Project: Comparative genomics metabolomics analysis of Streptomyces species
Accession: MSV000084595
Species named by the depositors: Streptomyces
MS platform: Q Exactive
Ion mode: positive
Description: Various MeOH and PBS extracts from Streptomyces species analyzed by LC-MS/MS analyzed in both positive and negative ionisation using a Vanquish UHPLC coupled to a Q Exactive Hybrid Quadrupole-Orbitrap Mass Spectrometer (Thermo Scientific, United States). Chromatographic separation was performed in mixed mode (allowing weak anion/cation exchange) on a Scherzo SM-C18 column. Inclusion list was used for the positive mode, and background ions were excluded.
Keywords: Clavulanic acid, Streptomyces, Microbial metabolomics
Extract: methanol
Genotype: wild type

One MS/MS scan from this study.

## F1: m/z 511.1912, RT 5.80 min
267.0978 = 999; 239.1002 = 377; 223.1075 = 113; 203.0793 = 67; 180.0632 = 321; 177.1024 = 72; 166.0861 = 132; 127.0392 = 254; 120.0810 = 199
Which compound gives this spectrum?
Small ions: 127.0392 C6H7O3+, 120.0810 C8H10N+. Possible markers: 120.0810 (phenylalanine immonium).
